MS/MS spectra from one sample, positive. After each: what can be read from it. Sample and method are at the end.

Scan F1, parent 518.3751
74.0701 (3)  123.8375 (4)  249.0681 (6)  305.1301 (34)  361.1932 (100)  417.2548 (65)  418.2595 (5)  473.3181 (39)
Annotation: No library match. Formula candidates: C31H53NO3P+, score 0.19. Precursor loses C2H7N to 473.3181. tR 9.1 min.

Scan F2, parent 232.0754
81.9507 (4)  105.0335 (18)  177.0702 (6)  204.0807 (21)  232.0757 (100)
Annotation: [M+H-H2O]+ of C16H11NO2, probably 2-Cyano-3,3-diphenylacrylic acid, N#CC(C(=O)O)=C(c1ccccc1)c1ccccc1. Class: Benzene and substituted derivatives. Estimated probability 0.78. tR 7.9 min.
Chance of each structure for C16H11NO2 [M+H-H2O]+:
  2-Cyano-3,3-diphenylacrylic acid, N#CC(C(=O)O)=C(c1ccccc1)c1ccccc1 (78%)
  something else (22%)
Peak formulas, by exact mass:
  105.0335 = C7H5O+ (loss of C9H5N)
  177.0702 = C14H9+ (loss of C2HNO)
  204.0807 = C15H10N+ (loss of CO)
  232.0757 = C16H10NO+ (precursor)

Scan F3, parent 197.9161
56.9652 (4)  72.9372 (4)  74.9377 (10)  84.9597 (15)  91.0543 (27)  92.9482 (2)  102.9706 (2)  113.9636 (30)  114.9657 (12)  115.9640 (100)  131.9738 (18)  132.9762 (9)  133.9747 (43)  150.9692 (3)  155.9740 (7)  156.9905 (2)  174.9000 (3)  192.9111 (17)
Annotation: Likely inorganic or metal-containing ion. Estimated probability 0.80. tR 12.0 min.

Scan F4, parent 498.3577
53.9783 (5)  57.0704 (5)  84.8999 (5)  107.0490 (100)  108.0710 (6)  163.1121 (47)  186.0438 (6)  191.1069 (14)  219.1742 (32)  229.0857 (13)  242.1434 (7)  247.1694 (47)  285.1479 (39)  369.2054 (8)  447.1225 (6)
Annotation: C31H48NO4+; most likely C31H44O4 as [M+NH4]+. No structure assigned. Estimated probability 0.87. tR 8.9 min.
Peak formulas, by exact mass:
  57.0704 = C4H9+
  107.0490 = C7H7O+
  163.1121 = C11H15O+
  191.1069 = C12H15O2+
  219.1742 = C15H23O+
  229.0857 = C14H13O3+
  247.1694 = C16H23O2+
  285.1479 = C18H21O3+
  369.2054 = C23H29O4+ (loss of C8H19N)

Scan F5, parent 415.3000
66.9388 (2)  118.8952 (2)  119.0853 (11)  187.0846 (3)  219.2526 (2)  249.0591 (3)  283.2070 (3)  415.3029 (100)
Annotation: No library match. Formula candidates: C30H39O+, score 0.34. Fragments with one fitting formula: 119.0853 C9H11+. tR 6.4 min.

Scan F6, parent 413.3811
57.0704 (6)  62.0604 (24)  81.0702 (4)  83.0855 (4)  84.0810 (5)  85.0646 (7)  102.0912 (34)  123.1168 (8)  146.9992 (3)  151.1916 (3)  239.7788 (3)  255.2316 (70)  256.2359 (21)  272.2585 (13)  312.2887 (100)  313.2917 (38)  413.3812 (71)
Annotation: C25H50NO3+; most likely C25H49NO3 as [M+H]+. No structure assigned. What was isolated is the M+1 isotope of that ion. Estimated probability 0.83. tR 6.5 min.

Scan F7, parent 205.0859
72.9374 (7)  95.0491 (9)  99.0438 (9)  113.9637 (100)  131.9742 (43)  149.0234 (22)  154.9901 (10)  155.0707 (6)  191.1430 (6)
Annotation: Ion formula C12H13O3+; adduct and structure open. A better scan would help confirm this. Some main peaks are unassigned, so the spectrum may be mixed. tR 6.8 min.

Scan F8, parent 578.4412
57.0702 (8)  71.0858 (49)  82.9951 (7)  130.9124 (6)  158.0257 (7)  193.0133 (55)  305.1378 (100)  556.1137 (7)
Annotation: C34H60NO6+; most likely C34H56O6 as [M+NH4]+. No structure assigned. Estimated probability 0.99. tR 10.2 min.
Chance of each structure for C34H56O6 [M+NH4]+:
  CCCCCC(CC)COC(=O)c1cc(C(=O)OCC(CC)CCCC)ccc1C(=O)OCC(CC)CCCC (in silico) (7%)
  CC(C)CCCCCCOC(=O)c1ccc(C(=O)OCCCCCC(C)C)cc1C(=O)OCCCCCC(C)C (in silico) (3%)
  something else (90%)
Peak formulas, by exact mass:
  57.0702 = C4H9+
  71.0858 = C5H11+
  193.0133 = C9H5O5+
  305.1378 = C17H21O5+

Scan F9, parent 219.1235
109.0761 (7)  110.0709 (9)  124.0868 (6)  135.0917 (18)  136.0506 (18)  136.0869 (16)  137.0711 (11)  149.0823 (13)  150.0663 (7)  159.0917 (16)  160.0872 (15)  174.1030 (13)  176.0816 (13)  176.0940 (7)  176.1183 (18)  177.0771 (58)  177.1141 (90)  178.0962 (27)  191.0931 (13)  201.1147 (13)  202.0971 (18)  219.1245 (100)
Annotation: Ion formula probably C11H15N4O+. Estimated probability 0.81. tR 11.8 min.
Peak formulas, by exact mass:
  109.0761 = C6H9N2+ (loss of C5H6N2O)
  110.0709 = C5H8N3+ (loss of C6H7NO)
  124.0868 = C6H10N3+ (loss of C5H5NO)
  135.0917 = C8H11N2+ (loss of C3H4N2O)
  136.0506 = C6H6N3O+ (loss of C5H9N)
  136.0869 = C7H10N3+ (loss of C4H5NO)
  137.0711 = C7H9N2O+ (loss of C4H6N2)
  149.0823 = C7H9N4+ (loss of C4H6O)
  150.0663 = C7H8N3O+ (loss of C4H7N)
  159.0917 = C10H11N2+ (loss of CH4N2O)
  160.0872 = C9H10N3+ (loss of C2H5NO)
  174.1030 = C10H12N3+ (loss of CH3NO)
  176.0816 = C9H10N3O+ (loss of C2H5N)
  176.1183 = C10H14N3+ (loss of HNCO)
  177.0771 = C8H9N4O+ (loss of C3H6)
  191.0931 = C9H11N4O+ (loss of C2H4)
  202.0971 = C11H12N3O+ (loss of NH3)
  219.1245 = C11H15N4O+ (precursor)

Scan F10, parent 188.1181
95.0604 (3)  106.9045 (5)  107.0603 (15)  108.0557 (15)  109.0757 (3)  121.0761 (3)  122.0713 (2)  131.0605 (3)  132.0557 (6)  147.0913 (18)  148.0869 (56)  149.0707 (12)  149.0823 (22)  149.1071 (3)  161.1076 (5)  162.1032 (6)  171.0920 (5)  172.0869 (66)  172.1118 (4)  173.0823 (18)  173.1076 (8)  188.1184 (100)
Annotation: Ion formula probably C11H14N3+. Estimated probability 0.81. tR 11.8 min.
Peak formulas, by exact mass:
  95.0604 = C5H7N2+ (loss of C6H7N)
  107.0603 = C6H7N2+ (loss of C5H7N)
  108.0557 = C5H6N3+ (loss of C6H8)
  109.0757 = C6H9N2+ (loss of C5H5N)
  121.0761 = C7H9N2+ (loss of C4H5N)
  131.0605 = C8H7N2+ (loss of C3H7N)
  132.0557 = C7H6N3+ (loss of C4H8)
  147.0913 = C9H11N2+ (loss of C2H3N)
  148.0869 = C8H10N3+ (loss of C3H4)
  149.1071 = C9H13N2+ (loss of C2HN)
  161.1076 = C10H13N2+ (loss of HCN)
  162.1032 = C9H12N3+ (loss of C2H2)
  171.0920 = C11H11N2+ (loss of NH3)
  172.0869 = C10H10N3+ (loss of CH4)
  188.1184 = C11H14N3+ (precursor)

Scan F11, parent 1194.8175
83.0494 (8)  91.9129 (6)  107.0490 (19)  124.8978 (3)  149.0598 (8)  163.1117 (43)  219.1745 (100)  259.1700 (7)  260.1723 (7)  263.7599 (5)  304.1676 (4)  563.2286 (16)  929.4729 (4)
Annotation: [M+NH4]+ of C73H108O12, probably Antioxidant 1010, CC(C)(C)c1cc(CCC(=O)OCC(COC(=O)CCc2cc(C(C)(C)C)c(O)c(C(C)(C)C)c2)(COC(=O)CCc2cc(C(C)(C)C)c(O)c(C(C)(C)C)c2)COC(=O)CCc2cc(C(C)(C)C)c(O)c(C(C)(C)C)c2)cc(C(C)(C)C)c1O. Estimated probability 0.89. tR 10.0 min.
Chance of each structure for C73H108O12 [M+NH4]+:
  Antioxidant 1010, CC(C)(C)c1cc(CCC(=O)OCC(COC(=O)CCc2cc(C(C)(C)C)c(O)c(C(C)(C)C)c2)(COC(=O)CCc2cc(C(C)(C)C)c(O)c(C(C)(C)C)c2)COC(=O)CCc2cc(C(C)(C)C)c(O)c(C(C)(C)C)c2)cc(C(C)(C)C)c1O (89%)
  something else (11%)
Peak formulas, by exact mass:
  83.0494 = C5H7O+
  107.0490 = C7H7O+ hydroxybenzyl
  149.0598 = C9H9O2+
  163.1117 = C11H15O+
  219.1745 = C15H23O+ from *Cc1cc(C(C)(C)C)c(O)c(C(C)(C)C)c1
  259.1700 = C17H23O2+

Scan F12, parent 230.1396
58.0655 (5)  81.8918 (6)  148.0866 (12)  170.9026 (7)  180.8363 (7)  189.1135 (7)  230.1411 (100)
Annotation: Ion formula probably C12H16N5+. A better scan would help confirm this. Estimated probability 0.86. tR 8.2 min.
Peak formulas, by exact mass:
  58.0655 = C3H8N+ (loss of C9H8N4)
  148.0866 = C8H10N3+ (loss of C4H6N2)
  189.1135 = C10H13N4+ (loss of C2H3N)
  230.1411 = C12H16N5+ (precursor)

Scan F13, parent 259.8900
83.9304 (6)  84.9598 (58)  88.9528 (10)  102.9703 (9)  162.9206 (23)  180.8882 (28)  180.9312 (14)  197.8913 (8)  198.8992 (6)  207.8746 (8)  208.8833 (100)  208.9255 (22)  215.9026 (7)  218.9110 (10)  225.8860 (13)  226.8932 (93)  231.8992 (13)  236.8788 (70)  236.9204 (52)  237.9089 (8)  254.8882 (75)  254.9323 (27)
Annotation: Likely inorganic or metal-containing ion. Estimated probability 0.80. tR 12.0 min.

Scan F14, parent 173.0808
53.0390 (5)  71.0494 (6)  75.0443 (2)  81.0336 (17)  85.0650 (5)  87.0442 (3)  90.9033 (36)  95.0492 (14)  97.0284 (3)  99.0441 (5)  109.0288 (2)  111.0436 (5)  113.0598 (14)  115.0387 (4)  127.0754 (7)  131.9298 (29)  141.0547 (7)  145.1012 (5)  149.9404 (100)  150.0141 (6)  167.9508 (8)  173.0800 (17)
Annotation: Ion formula probably C8H13O4+. Some main peaks are unassigned, so the spectrum may be mixed. tR 6.8 min.

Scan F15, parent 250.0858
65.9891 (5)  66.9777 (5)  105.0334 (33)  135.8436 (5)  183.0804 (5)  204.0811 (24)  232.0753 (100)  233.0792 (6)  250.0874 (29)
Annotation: [M+H]+ of C16H11NO2; best candidate, uncertain: 2-Cyano-3,3-diphenylacrylic acid, N#CC(C(=O)O)=C(c1ccccc1)c1ccccc1. Estimated probability 0.67. tR 7.9 min.
Chance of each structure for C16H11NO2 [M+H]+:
  2-Cyano-3,3-diphenylacrylic acid, N#CC(C(=O)O)=C(c1ccccc1)c1ccccc1 (67%)
  something else (33%)
Peak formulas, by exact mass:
  105.0334 = C7H5O+ (loss of C9H7NO)
  183.0804 = C13H11O+ (loss of C3HNO)
  204.0811 = C15H10N+ (loss of CH2O2)
  232.0753 = C16H10NO+ (loss of H2O)
  250.0874 = C16H12NO2+ (precursor)

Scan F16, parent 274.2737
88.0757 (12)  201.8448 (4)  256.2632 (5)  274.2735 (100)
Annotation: Ion formula C16H36NO2+; adduct and structure open. Estimated probability 1.00. tR 8.2 min.
Chance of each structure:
  Palmitic acid, CCCCCCCCCCCCCCCC(=O)O as [M+NH4]+ (30%)
  Lauryldiethanolamine, CCCCCCCCCCCCN(CCO)CCO as [M+H]+ (11%)
  something else (59%)
Peak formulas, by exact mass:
  88.0757 = C4H10NO+ (loss of C12H26O)
  256.2632 = C16H34NO+ (loss of H2O)
  274.2735 = C16H36NO2+ (precursor)

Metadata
Source: Homo sapiens
Acquired on: Q Exactive
Study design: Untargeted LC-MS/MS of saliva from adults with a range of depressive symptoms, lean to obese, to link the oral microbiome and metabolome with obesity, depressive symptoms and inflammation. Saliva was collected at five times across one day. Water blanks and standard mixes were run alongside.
Material: saliva
Extract: 80% methanol
Time: 12:00 h
Project: SEED - Saliva Dataset
Repository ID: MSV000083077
